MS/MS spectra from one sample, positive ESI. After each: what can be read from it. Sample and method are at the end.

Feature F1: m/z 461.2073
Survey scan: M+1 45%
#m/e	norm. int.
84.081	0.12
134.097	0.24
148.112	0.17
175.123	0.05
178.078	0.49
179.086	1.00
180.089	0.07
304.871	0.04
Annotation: Ion C27H29N2O5+, likely [M+H]+ of C27H28N2O5; structure open. Class: Fluorenes. (p = 0.71). RT 582 s. CE 55.
Annotated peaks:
  84.081 C5H10N+
  134.097 C9H12N+
  148.112 C10H14N+
  175.123 C11H15N2+
  178.078 C14H10+•
  179.086 C14H11+

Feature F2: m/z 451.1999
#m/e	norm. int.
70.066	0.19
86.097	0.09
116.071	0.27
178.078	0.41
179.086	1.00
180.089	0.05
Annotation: Tentative composition C24H27N4O5+. Class: Fluorenes. (p = 0.69) The spectrum may be mixed. RT 571 s. CE 55.
Annotated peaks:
  70.066 C4H8N+
  86.097 C5H12N+
  116.071 C5H10NO2+
  178.078 C14H10+•
  179.086 C14H11+

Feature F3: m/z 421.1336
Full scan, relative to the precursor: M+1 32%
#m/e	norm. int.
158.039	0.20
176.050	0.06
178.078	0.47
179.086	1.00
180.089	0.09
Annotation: Formula candidates: C22H21N4O3S+ 0.15. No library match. RT 517 s. CE 55.

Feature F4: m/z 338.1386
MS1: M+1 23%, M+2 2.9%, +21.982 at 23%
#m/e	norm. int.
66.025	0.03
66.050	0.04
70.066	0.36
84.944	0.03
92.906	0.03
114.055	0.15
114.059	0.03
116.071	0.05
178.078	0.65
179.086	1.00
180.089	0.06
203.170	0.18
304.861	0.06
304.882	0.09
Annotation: Tentative composition C20H20NO4+. This spectrum alone may not be enough to confirm it. (p = 0.78). RT 529 s. CE 55.
Annotated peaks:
  70.066 C4H8N+
  114.055 C5H8NO2+
  116.071 C5H10NO2+
  178.078 C14H10+•
  179.086 C14H11+

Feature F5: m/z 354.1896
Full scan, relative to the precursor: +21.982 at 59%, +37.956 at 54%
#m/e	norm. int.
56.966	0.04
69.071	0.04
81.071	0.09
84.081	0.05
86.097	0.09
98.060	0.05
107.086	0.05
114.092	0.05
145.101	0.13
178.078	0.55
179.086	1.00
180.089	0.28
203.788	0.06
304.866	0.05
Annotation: Ion C21H25N2O3+, likely [M+H]+ of C21H24N2O3; structure open. Class: Fluorenes. What was isolated is the M+1 isotope of that ion. (p = 0.90). RT 540 s. CE 55.

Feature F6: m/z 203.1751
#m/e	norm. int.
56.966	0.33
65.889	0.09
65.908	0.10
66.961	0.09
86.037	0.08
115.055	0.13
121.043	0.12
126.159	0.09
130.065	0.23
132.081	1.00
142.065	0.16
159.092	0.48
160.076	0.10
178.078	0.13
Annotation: Formula: undetermined. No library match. RT 585 s. CE 55.

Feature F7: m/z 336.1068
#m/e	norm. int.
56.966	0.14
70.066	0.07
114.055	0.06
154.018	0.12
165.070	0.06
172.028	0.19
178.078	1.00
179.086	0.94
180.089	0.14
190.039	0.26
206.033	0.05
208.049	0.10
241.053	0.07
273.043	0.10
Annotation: Low-mass fragments fit 114.055 C5H8NO2+, 70.066 C4H8N+. Formula: undetermined. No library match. RT 523 s. CE 55.

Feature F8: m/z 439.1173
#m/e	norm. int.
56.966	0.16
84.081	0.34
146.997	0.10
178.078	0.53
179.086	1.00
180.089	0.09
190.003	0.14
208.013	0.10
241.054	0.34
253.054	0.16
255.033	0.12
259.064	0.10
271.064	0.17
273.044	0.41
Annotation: Low-mass fragments fit 84.081 C5H10N+. Formula: undetermined. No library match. The spectrum may be mixed. RT 512 s. CE 55.

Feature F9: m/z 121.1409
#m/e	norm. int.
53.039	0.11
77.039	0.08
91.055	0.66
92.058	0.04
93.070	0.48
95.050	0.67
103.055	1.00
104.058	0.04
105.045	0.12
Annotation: Formula: undetermined. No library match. The spectrum may be mixed. RT 567 s. CE 55.

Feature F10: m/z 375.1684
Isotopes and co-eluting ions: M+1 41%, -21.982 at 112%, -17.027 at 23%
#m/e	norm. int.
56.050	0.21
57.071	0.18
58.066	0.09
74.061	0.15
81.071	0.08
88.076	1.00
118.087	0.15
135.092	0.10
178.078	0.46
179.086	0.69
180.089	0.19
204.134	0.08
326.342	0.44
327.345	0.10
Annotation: Low-mass fragments fit 135.092 C8H11N2+, 118.087 C5H12NO2+, 88.076 C4H10NO+, 81.071 C6H9+, 74.061 C3H8NO+. Formula: undetermined. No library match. RT 572 s. CE 55.

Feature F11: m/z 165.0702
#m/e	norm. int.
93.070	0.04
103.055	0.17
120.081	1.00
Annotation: Formula: undetermined. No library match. The spectrum may be mixed. RT 585 s. CE 55.

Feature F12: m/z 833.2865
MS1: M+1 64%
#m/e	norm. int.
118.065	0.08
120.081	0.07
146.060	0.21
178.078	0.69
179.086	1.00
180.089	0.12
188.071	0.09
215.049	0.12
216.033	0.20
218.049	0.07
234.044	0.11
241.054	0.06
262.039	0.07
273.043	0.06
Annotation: Low-mass fragments fit 120.081 C8H10N+, 118.065 C8H8N+. Formula: undetermined. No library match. RT 583 s. CE 55.

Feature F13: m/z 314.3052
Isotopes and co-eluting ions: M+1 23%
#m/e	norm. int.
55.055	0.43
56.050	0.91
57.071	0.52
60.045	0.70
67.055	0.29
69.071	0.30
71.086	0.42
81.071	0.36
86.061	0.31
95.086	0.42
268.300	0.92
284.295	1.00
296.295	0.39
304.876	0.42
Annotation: The ion is C19H40NO2+. (p = 1.00). RT 511 s. CE 55.
Annotated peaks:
  55.055 C4H7+
  56.050 C3H6N+
  57.071 C4H9+
  60.045 C2H6NO+
  67.055 C5H7+
  69.071 C5H9+
  71.086 C5H11+
  81.071 C6H9+
  86.061 C4H8NO+
  95.086 C7H11+

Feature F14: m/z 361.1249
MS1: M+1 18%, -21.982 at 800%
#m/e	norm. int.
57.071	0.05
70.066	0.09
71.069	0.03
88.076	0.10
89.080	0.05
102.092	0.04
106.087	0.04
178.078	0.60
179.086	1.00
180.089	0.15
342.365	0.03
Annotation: Low-mass fragments fit 88.076 C4H10NO+, 70.066 C4H8N+. Formula: undetermined. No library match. RT 535 s. CE 55.

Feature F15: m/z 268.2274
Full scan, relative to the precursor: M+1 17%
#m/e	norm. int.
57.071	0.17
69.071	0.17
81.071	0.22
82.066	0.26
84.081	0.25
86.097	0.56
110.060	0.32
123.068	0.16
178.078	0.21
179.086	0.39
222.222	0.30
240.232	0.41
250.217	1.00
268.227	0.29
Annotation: The ion is C16H30NO2+. (p = 0.99). RT 532 s. CE 55.
Annotated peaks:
  57.071 C4H9+
  69.071 C5H9+
  81.071 C6H9+
  82.066 C5H8N+
  84.081 C5H10N+
  86.097 C5H12N+
  110.060 C6H8NO+
  123.068 C7H9NO+•
  240.232 C15H30NO+
  268.227 C16H30NO2+ (precursor)

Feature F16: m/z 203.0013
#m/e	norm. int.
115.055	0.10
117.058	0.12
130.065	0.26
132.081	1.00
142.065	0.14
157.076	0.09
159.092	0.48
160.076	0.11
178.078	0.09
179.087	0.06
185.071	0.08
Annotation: Formula: undetermined. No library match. The spectrum may be mixed. RT 565 s. CE 55.

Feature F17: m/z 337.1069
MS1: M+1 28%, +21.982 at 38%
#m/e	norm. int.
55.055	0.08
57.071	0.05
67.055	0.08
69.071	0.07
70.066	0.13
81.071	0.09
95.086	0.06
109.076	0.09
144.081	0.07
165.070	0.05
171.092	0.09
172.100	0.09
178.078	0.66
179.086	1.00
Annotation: Low-mass fragments fit 109.076 C6H9N2+, 95.086 C7H11+, 81.071 C6H9+, 70.066 C4H8N+, 69.071 C5H9+, 67.055 C5H7+. Formula candidates: C12H21N2O7S+ 0.09. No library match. RT 575 s. CE 55.

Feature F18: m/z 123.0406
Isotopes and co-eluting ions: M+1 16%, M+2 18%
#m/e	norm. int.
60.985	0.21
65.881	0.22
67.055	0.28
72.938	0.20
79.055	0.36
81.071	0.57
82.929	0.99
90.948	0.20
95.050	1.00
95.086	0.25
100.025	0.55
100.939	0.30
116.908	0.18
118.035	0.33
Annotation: Low-mass fragments fit 67.055 C5H7+. Formula: undetermined. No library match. RT 536 s. CE 55.

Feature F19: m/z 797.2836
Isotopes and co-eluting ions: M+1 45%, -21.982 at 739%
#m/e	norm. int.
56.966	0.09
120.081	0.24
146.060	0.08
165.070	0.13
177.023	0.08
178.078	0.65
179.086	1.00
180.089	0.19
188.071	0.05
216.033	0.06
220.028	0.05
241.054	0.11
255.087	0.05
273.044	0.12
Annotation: [2M+Na]+ of C24H21NO4; best candidate, uncertain: Fmoc-phenylalanine, O=C(NC(Cc1ccccc1)C(=O)O)OCC1c2ccccc2-c2ccccc21. This ion alone may not settle the call. (p = 0.55). RT 581 s. CE 55.
Annotated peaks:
  120.081 C8H10N+
  146.060 C9H8NO+
  165.070 C13H9+
  178.078 C14H10+•
  179.086 C14H11+
  188.071 C11H10NO2+
  255.087 C12H15O6+

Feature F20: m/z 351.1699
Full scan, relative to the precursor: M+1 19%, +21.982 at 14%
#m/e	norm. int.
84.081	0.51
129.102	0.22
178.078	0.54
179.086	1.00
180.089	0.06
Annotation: Ion C21H23N2O3+, likely [M+H]+ of C21H22N2O3; structure open. Class: Fluorenes. (p = 0.79). RT 520 s. CE 55.
Possible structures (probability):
  0.43 9H-fluoren-9-ylmethyl N-[(3S)-2-oxoazepan-3-yl]carbamate, O=C(NC1CCCCNC1=O)OCC1c2ccccc2-c2ccccc21 as [M+H]+
  0.16 Fmoc-Lys-OH, NCCCCC(NC(=O)OCC1c2ccccc2-c2ccccc21)C(=O)O as [M+H-H2O]+
  0.41 not listed
Annotated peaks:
  84.081 C5H10N+
  129.102 C6H13N2O+
  178.078 C14H10+•
  179.086 C14H11+

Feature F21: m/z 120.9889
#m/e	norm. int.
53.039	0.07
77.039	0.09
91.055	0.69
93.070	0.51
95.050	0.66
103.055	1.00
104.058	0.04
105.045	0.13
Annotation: Formula: undetermined. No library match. The spectrum may be mixed. RT 566 s. CE 55.

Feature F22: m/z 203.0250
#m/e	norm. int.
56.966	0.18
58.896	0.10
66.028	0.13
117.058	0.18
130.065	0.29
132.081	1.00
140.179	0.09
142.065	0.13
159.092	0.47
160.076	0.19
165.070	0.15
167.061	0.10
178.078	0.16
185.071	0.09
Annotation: Formula: undetermined. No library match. RT 585 s. CE 55.

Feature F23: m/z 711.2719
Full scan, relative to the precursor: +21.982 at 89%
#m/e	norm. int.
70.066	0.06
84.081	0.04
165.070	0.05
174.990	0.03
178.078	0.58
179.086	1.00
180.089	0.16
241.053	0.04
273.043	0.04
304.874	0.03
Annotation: Low-mass fragments fit 70.066 C4H8N+. Formula: undetermined. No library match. RT 556 s. CE 55.

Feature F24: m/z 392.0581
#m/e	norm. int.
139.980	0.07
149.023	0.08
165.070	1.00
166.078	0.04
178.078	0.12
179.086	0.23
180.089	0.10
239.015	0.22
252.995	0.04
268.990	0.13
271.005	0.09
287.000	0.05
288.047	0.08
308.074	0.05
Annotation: Formula: undetermined. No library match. RT 520 s. CE 55.

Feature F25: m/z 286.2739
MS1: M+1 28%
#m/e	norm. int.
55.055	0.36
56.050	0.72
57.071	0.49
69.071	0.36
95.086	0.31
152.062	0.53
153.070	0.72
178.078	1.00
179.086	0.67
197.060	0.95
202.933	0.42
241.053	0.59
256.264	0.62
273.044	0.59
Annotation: Tentative composition C17H36NO2+. RT 527 s. CE 55.

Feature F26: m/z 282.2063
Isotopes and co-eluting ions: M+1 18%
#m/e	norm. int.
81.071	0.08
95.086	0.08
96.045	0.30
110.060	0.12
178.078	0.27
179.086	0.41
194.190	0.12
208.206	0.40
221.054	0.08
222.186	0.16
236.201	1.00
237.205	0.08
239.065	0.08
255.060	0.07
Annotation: The ion is C16H28NO3+. RT 542 s. CE 55.

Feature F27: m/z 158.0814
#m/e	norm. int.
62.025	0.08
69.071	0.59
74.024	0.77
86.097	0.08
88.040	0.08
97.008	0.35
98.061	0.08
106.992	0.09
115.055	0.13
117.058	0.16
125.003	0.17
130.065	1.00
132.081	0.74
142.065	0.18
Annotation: Tentative composition C7H12NO3+. Some main peaks are unassigned, so the spectrum may be mixed. RT 583 s. CE 55.

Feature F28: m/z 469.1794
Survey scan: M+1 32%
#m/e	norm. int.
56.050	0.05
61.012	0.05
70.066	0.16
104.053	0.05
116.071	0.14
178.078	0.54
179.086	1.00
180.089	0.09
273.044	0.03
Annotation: Ion C25H29N2O5S+, likely [M+H]+ of C25H28N2O5S; structure open. (p = 0.88). RT 534 s. CE 55.
Possible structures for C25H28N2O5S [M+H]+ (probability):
  0.24 CSCCC(NC(=O)C1CCCN1C(=O)OCC1c2ccccc2-c2ccccc21)C(=O)O
  0.11 CSCCC(NC(=O)OCC1c2ccccc2-c2ccccc21)C(=O)N1CCCC1C(=O)O (in silico)
  0.65 not listed
Annotated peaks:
  56.050 C3H6N+
  61.012 C2H5S+
  70.066 C4H8N+
  104.053 C4H10NS+
  116.071 C5H10NO2+

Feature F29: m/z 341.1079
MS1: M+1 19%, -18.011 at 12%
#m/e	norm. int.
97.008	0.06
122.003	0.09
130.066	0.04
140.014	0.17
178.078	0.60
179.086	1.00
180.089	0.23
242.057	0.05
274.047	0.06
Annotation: Formula candidates: C15H22N2O3PS+ 0.08. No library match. RT 513 s. CE 55.

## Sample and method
Organism or sample type: Bacteroides fragilis
Acquired on: Thermo Q-Exactive HF
Study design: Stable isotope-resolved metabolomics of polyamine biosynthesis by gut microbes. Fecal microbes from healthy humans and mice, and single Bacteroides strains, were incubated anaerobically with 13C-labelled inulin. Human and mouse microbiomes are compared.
Preparation in this study: Microbial cells quenched; polyamines Fmoc-derivatized and run on C18 LC-HRMS (positive); polar extracts (MTBE/water) run on ZIC-pHILIC, Q-Exactive HF, 24 h 13C-inulin incubation.
Sample: treatment: 13C-labelled inulin tracer; material: microbial cells; time: 24 h; method: Fmoc-derivatization-LC-HRMS; strain: ATCC 25285
Data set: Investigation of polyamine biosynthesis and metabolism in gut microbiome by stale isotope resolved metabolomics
